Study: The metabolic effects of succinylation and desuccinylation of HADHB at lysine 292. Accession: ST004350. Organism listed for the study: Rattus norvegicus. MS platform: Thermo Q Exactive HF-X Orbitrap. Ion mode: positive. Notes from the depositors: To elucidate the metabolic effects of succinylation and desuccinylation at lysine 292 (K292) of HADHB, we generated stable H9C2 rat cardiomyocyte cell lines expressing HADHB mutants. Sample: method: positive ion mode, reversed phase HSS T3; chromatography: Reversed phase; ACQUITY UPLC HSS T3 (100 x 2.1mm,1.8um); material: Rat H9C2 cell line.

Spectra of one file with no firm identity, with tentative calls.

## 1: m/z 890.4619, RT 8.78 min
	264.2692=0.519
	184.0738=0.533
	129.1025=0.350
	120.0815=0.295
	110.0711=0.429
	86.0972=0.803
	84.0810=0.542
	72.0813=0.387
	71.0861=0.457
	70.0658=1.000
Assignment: By mass alone: 110.0711 C5H8N3+, 86.0972 C5H12N+, 84.0810 C5H10N+, 72.0813 C4H10N+, 71.0861 C5H11+, 70.0658 C4H8N+. Possible markers: 110.0711 (histidine immonium), 84.0810 (lysine or pipecolate immonium), 70.0658 (proline immonium). No formula scored well. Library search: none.

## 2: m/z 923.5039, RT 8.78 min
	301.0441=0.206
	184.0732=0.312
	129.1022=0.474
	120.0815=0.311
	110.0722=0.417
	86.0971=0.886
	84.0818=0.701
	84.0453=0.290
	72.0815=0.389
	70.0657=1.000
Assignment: By mass alone: 86.0971 C5H12N+, 72.0815 C4H10N+, 70.0657 C4H8N+. Possible markers: 70.0657 (proline immonium). No formula scored well. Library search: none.

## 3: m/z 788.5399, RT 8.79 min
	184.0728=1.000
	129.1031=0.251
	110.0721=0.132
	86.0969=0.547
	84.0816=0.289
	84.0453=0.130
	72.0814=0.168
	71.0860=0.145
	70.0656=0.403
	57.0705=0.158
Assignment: Tentatively the lipid PS 36:2 (C42H78NO10P, [M+H]+).
Annotated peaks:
- 57.0705: C4H9+
- 70.0656: C4H8N+
- 71.0860: C5H11+
- 72.0814: C4H10N+
- 84.0453: C4H6NO+
- 84.0816: C5H10N+
- 86.0969: C5H12N+
- 184.0728: C5H15NO4P+

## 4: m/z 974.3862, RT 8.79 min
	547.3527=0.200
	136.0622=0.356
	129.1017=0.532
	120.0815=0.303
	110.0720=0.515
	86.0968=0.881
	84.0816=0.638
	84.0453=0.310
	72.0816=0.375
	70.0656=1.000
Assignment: By mass alone: 86.0968 C5H12N+, 84.0816 C5H10N+, 72.0816 C4H10N+, 70.0656 C4H8N+. Possible markers: 84.0816 (lysine or pipecolate immonium), 70.0656 (proline immonium). No formula scored well. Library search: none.

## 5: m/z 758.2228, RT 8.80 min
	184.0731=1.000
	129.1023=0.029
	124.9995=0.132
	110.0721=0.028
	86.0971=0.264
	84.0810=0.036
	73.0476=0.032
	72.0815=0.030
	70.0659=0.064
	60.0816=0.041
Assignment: By mass alone: 86.0971 C5H12N+, 70.0659 C4H8N+. No formula scored well. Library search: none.

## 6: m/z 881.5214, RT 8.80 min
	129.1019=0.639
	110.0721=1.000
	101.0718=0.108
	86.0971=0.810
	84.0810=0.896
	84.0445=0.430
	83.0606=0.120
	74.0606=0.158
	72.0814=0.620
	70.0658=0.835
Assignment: By mass alone: 101.0718 C4H9N2O+, 86.0971 C5H12N+, 84.0810 C5H10N+, 84.0445 C4H6NO+, 83.0606 C4H7N2+, 74.0606 C3H8NO+, 72.0814 C4H10N+, 70.0658 C4H8N+. Possible markers: 84.0810 (lysine or pipecolate immonium), 84.0445 (glutamate or glutamine fragment), 70.0658 (proline immonium). No formula scored well. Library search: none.

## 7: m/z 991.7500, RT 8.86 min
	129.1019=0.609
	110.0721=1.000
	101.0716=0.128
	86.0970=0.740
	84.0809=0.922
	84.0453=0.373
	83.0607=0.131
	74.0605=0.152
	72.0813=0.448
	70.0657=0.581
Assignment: By mass alone: 101.0716 C4H9N2O+, 86.0970 C5H12N+, 84.0809 C5H10N+, 83.0607 C4H7N2+, 74.0605 C3H8NO+, 72.0813 C4H10N+, 70.0657 C4H8N+. Possible markers: 86.0970 (leucine or isoleucine immonium), 84.0809 (lysine or pipecolate immonium), 70.0657 (proline immonium). No formula scored well. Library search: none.

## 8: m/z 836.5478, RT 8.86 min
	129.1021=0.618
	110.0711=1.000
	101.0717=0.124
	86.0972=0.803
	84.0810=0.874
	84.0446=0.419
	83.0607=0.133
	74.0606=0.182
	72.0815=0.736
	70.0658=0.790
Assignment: By mass alone: 110.0711 C5H8N3+, 101.0717 C4H9N2O+, 86.0972 C5H12N+, 84.0810 C5H10N+, 84.0446 C4H6NO+, 83.0607 C4H7N2+, 74.0606 C3H8NO+, 72.0815 C4H10N+, 70.0658 C4H8N+. Possible markers: 110.0711 (histidine immonium), 84.0810 (lysine or pipecolate immonium), 84.0446 (glutamate or glutamine fragment). No formula scored well. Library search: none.

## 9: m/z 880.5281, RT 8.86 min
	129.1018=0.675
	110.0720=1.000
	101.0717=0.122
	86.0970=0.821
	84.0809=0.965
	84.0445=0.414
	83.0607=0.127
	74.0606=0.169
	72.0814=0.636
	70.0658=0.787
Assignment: By mass alone: 101.0717 C4H9N2O+, 86.0970 C5H12N+, 84.0809 C5H10N+, 84.0445 C4H6NO+, 83.0607 C4H7N2+, 74.0606 C3H8NO+, 72.0814 C4H10N+, 70.0658 C4H8N+. Possible markers: 86.0970 (leucine or isoleucine immonium), 84.0809 (lysine or pipecolate immonium), 84.0445 (glutamate or glutamine fragment). No formula scored well. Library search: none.

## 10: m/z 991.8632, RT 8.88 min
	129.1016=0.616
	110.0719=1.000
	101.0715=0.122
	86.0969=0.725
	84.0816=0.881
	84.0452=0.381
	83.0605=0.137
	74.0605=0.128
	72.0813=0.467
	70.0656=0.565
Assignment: By mass alone: 101.0715 C4H9N2O+, 86.0969 C5H12N+, 84.0816 C5H10N+, 84.0452 C4H6NO+, 83.0605 C4H7N2+, 74.0605 C3H8NO+, 72.0813 C4H10N+, 70.0656 C4H8N+. Possible markers: 86.0969 (leucine or isoleucine immonium), 84.0816 (lysine or pipecolate immonium), 84.0452 (glutamate or glutamine fragment). No formula scored well. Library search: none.

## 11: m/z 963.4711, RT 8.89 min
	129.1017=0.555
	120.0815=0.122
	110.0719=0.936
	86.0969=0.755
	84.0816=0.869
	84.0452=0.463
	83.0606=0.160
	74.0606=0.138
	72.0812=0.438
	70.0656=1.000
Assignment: By mass alone: 86.0969 C5H12N+, 84.0816 C5H10N+, 84.0452 C4H6NO+, 83.0606 C4H7N2+, 74.0606 C3H8NO+, 72.0812 C4H10N+, 70.0656 C4H8N+. Possible markers: 86.0969 (leucine or isoleucine immonium), 84.0816 (lysine or pipecolate immonium), 84.0452 (glutamate or glutamine fragment). No formula scored well. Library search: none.

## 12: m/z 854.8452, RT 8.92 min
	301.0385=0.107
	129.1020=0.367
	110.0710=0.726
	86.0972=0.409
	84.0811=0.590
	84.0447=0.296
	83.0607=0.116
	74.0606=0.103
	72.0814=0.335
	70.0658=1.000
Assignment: By mass alone: 110.0710 C5H8N3+, 86.0972 C5H12N+, 84.0811 C5H10N+, 84.0447 C4H6NO+, 83.0607 C4H7N2+, 74.0606 C3H8NO+, 72.0814 C4H10N+, 70.0658 C4H8N+. Possible markers: 110.0710 (histidine immonium), 84.0811 (lysine or pipecolate immonium), 84.0447 (glutamate or glutamine fragment). No formula scored well. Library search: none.

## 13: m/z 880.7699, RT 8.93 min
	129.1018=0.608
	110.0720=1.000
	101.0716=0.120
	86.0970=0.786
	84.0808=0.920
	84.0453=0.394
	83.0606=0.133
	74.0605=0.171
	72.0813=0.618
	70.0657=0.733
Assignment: By mass alone: 101.0716 C4H9N2O+, 86.0970 C5H12N+, 84.0808 C5H10N+, 84.0453 C4H6NO+, 83.0606 C4H7N2+, 74.0605 C3H8NO+, 72.0813 C4H10N+, 70.0657 C4H8N+. Possible markers: 86.0970 (leucine or isoleucine immonium), 84.0808 (lysine or pipecolate immonium), 84.0453 (glutamate or glutamine fragment). No formula scored well. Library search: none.

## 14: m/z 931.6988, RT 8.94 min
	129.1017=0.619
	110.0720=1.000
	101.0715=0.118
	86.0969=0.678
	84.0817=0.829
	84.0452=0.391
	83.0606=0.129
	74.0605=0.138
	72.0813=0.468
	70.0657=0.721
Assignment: By mass alone: 101.0715 C4H9N2O+, 86.0969 C5H12N+, 84.0452 C4H6NO+, 83.0606 C4H7N2+, 74.0605 C3H8NO+, 72.0813 C4H10N+, 70.0657 C4H8N+. Possible markers: 86.0969 (leucine or isoleucine immonium), 84.0452 (glutamate or glutamine fragment), 70.0657 (proline immonium). No formula scored well. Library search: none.

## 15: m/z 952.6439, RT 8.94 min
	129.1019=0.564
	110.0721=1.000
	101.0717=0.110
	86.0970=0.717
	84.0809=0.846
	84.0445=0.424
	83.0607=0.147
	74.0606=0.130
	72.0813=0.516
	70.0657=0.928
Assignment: By mass alone: 101.0717 C4H9N2O+, 86.0970 C5H12N+, 84.0809 C5H10N+, 84.0445 C4H6NO+, 83.0607 C4H7N2+, 74.0606 C3H8NO+, 72.0813 C4H10N+, 70.0657 C4H8N+. Possible markers: 86.0970 (leucine or isoleucine immonium), 84.0809 (lysine or pipecolate immonium), 84.0445 (glutamate or glutamine fragment). No formula scored well. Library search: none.

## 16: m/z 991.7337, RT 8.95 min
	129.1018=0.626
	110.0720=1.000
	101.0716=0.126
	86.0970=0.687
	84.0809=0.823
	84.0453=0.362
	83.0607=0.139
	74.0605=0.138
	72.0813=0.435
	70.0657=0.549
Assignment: By mass alone: 101.0716 C4H9N2O+, 86.0970 C5H12N+, 84.0809 C5H10N+, 83.0607 C4H7N2+, 74.0605 C3H8NO+, 72.0813 C4H10N+, 70.0657 C4H8N+. Possible markers: 86.0970 (leucine or isoleucine immonium), 84.0809 (lysine or pipecolate immonium), 70.0657 (proline immonium). No formula scored well. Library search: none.

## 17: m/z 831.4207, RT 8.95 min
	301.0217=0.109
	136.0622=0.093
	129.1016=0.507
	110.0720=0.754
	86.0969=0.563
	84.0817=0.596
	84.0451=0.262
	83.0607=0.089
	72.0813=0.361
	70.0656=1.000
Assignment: By mass alone: 86.0969 C5H12N+, 84.0451 C4H6NO+, 83.0607 C4H7N2+, 72.0813 C4H10N+, 70.0656 C4H8N+. Possible markers: 84.0451 (glutamate or glutamine fragment), 70.0656 (proline immonium). No formula scored well. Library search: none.

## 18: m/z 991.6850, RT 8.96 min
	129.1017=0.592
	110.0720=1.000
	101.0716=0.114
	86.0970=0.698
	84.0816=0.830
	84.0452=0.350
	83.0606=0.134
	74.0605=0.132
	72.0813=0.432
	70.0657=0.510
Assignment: By mass alone: 101.0716 C4H9N2O+, 86.0970 C5H12N+, 84.0816 C5H10N+, 84.0452 C4H6NO+, 83.0606 C4H7N2+, 74.0605 C3H8NO+, 72.0813 C4H10N+, 70.0657 C4H8N+. Possible markers: 86.0970 (leucine or isoleucine immonium), 84.0816 (lysine or pipecolate immonium), 84.0452 (glutamate or glutamine fragment). No formula scored well. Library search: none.

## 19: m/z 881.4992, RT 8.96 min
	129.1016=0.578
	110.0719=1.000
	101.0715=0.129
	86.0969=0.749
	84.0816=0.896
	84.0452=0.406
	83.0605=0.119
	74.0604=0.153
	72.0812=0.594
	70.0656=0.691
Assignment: By mass alone: 101.0715 C4H9N2O+, 86.0969 C5H12N+, 84.0816 C5H10N+, 84.0452 C4H6NO+, 83.0605 C4H7N2+, 74.0604 C3H8NO+, 72.0812 C4H10N+, 70.0656 C4H8N+. Possible markers: 86.0969 (leucine or isoleucine immonium), 84.0816 (lysine or pipecolate immonium), 84.0452 (glutamate or glutamine fragment). No formula scored well. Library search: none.

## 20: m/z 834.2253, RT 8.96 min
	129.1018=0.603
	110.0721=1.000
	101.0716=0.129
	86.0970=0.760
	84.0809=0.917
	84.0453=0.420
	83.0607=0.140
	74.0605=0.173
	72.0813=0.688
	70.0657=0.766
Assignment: By mass alone: 101.0716 C4H9N2O+, 86.0970 C5H12N+, 84.0809 C5H10N+, 83.0607 C4H7N2+, 74.0605 C3H8NO+, 72.0813 C4H10N+, 70.0657 C4H8N+. Possible markers: 86.0970 (leucine or isoleucine immonium), 84.0809 (lysine or pipecolate immonium), 70.0657 (proline immonium). No formula scored well. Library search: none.

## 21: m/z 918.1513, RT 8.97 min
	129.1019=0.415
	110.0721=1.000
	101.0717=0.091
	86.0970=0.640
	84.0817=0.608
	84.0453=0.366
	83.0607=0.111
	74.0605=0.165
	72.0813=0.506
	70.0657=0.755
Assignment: By mass alone: 101.0717 C4H9N2O+, 86.0970 C5H12N+, 83.0607 C4H7N2+, 74.0605 C3H8NO+, 72.0813 C4H10N+, 70.0657 C4H8N+. Possible markers: 86.0970 (leucine or isoleucine immonium), 70.0657 (proline immonium). No formula scored well. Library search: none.

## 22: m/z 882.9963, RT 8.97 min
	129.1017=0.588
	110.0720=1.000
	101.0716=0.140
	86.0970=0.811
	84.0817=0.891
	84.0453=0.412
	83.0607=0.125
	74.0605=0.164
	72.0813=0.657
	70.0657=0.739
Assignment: By mass alone: 101.0716 C4H9N2O+, 86.0970 C5H12N+, 84.0453 C4H6NO+, 83.0607 C4H7N2+, 74.0605 C3H8NO+, 72.0813 C4H10N+, 70.0657 C4H8N+. Possible markers: 86.0970 (leucine or isoleucine immonium), 84.0453 (glutamate or glutamine fragment), 70.0657 (proline immonium). No formula scored well. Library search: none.

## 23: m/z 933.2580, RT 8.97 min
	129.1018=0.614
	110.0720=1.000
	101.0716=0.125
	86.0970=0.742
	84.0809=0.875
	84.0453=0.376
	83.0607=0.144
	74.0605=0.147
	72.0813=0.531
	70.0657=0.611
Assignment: By mass alone: 101.0716 C4H9N2O+, 86.0970 C5H12N+, 84.0809 C5H10N+, 83.0607 C4H7N2+, 74.0605 C3H8NO+, 72.0813 C4H10N+, 70.0657 C4H8N+. Possible markers: 86.0970 (leucine or isoleucine immonium), 84.0809 (lysine or pipecolate immonium), 70.0657 (proline immonium). No formula scored well. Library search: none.

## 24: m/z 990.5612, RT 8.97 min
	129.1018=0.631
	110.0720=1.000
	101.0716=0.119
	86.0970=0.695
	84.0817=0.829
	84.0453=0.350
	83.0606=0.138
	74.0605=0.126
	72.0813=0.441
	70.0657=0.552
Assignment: By mass alone: 101.0716 C4H9N2O+, 86.0970 C5H12N+, 84.0453 C4H6NO+, 83.0606 C4H7N2+, 74.0605 C3H8NO+, 72.0813 C4H10N+, 70.0657 C4H8N+. Possible markers: 86.0970 (leucine or isoleucine immonium), 84.0453 (glutamate or glutamine fragment), 70.0657 (proline immonium). No formula scored well. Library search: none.

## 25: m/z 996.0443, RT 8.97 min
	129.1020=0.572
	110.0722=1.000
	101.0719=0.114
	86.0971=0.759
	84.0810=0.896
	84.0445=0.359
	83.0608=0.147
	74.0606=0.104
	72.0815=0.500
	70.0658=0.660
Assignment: By mass alone: 86.0971 C5H12N+, 84.0810 C5H10N+, 84.0445 C4H6NO+, 83.0608 C4H7N2+, 74.0606 C3H8NO+, 72.0815 C4H10N+, 70.0658 C4H8N+. Possible markers: 86.0971 (leucine or isoleucine immonium), 84.0810 (lysine or pipecolate immonium), 84.0445 (glutamate or glutamine fragment). No formula scored well. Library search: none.

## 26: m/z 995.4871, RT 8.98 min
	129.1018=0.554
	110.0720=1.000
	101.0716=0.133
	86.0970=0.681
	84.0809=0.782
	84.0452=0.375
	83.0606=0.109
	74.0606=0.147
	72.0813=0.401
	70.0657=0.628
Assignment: By mass alone: 101.0716 C4H9N2O+, 86.0970 C5H12N+, 84.0809 C5H10N+, 84.0452 C4H6NO+, 83.0606 C4H7N2+, 74.0606 C3H8NO+, 72.0813 C4H10N+, 70.0657 C4H8N+. Possible markers: 86.0970 (leucine or isoleucine immonium), 84.0809 (lysine or pipecolate immonium), 84.0452 (glutamate or glutamine fragment). No formula scored well. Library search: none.

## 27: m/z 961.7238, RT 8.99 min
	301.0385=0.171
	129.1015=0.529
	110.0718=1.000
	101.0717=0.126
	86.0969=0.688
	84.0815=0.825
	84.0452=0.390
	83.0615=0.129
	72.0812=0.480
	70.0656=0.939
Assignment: By mass alone: 101.0717 C4H9N2O+, 86.0969 C5H12N+, 84.0815 C5H10N+, 84.0452 C4H6NO+, 72.0812 C4H10N+, 70.0656 C4H8N+. Possible markers: 86.0969 (leucine or isoleucine immonium), 84.0815 (lysine or pipecolate immonium), 84.0452 (glutamate or glutamine fragment). No formula scored well. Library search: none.

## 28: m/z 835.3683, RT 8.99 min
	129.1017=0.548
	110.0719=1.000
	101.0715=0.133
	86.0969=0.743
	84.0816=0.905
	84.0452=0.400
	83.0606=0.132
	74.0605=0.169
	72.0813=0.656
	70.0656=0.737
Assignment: By mass alone: 101.0715 C4H9N2O+, 86.0969 C5H12N+, 84.0816 C5H10N+, 84.0452 C4H6NO+, 83.0606 C4H7N2+, 74.0605 C3H8NO+, 72.0813 C4H10N+, 70.0656 C4H8N+. Possible markers: 86.0969 (leucine or isoleucine immonium), 84.0816 (lysine or pipecolate immonium), 84.0452 (glutamate or glutamine fragment). No formula scored well. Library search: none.

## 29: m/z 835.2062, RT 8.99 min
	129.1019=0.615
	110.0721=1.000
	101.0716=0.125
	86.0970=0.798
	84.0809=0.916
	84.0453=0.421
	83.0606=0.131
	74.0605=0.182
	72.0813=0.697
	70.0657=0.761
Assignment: By mass alone: 101.0716 C4H9N2O+, 86.0970 C5H12N+, 84.0809 C5H10N+, 83.0606 C4H7N2+, 74.0605 C3H8NO+, 72.0813 C4H10N+, 70.0657 C4H8N+. Possible markers: 86.0970 (leucine or isoleucine immonium), 84.0809 (lysine or pipecolate immonium), 70.0657 (proline immonium). No formula scored well. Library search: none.

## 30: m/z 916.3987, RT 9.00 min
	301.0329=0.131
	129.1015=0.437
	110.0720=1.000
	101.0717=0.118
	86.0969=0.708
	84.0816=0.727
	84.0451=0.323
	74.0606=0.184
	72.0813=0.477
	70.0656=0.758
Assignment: By mass alone: 101.0717 C4H9N2O+, 86.0969 C5H12N+, 84.0816 C5H10N+, 84.0451 C4H6NO+, 74.0606 C3H8NO+, 72.0813 C4H10N+, 70.0656 C4H8N+. Possible markers: 86.0969 (leucine or isoleucine immonium), 84.0816 (lysine or pipecolate immonium), 84.0451 (glutamate or glutamine fragment). No formula scored well. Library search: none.

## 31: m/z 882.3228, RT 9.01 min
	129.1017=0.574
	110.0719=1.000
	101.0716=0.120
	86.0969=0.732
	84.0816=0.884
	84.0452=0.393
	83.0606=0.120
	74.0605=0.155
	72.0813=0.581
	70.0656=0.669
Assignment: By mass alone: 101.0716 C4H9N2O+, 86.0969 C5H12N+, 84.0816 C5H10N+, 84.0452 C4H6NO+, 83.0606 C4H7N2+, 74.0605 C3H8NO+, 72.0813 C4H10N+, 70.0656 C4H8N+. Possible markers: 86.0969 (leucine or isoleucine immonium), 84.0816 (lysine or pipecolate immonium), 84.0452 (glutamate or glutamine fragment). No formula scored well. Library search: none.

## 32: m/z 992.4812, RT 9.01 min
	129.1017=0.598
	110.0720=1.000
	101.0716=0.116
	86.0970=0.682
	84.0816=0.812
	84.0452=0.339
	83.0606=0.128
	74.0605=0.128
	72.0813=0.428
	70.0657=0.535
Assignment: By mass alone: 101.0716 C4H9N2O+, 86.0970 C5H12N+, 84.0816 C5H10N+, 84.0452 C4H6NO+, 83.0606 C4H7N2+, 74.0605 C3H8NO+, 72.0813 C4H10N+, 70.0657 C4H8N+. Possible markers: 86.0970 (leucine or isoleucine immonium), 84.0816 (lysine or pipecolate immonium), 84.0452 (glutamate or glutamine fragment). No formula scored well. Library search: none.

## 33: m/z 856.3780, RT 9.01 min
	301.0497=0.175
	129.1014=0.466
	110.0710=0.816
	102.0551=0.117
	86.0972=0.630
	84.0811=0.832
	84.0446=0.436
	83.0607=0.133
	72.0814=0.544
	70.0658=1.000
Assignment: By mass alone: 110.0710 C5H8N3+, 102.0551 C4H8NO2+, 86.0972 C5H12N+, 84.0811 C5H10N+, 84.0446 C4H6NO+, 83.0607 C4H7N2+, 72.0814 C4H10N+, 70.0658 C4H8N+. Possible markers: 110.0710 (histidine immonium), 84.0811 (lysine or pipecolate immonium), 84.0446 (glutamate or glutamine fragment). No formula scored well. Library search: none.

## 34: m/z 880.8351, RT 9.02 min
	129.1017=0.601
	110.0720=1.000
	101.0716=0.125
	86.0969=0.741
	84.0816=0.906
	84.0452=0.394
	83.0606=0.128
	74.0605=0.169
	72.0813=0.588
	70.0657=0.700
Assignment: By mass alone: 101.0716 C4H9N2O+, 86.0969 C5H12N+, 84.0816 C5H10N+, 84.0452 C4H6NO+, 83.0606 C4H7N2+, 74.0605 C3H8NO+, 72.0813 C4H10N+, 70.0657 C4H8N+. Possible markers: 86.0969 (leucine or isoleucine immonium), 84.0816 (lysine or pipecolate immonium), 84.0452 (glutamate or glutamine fragment). No formula scored well. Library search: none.
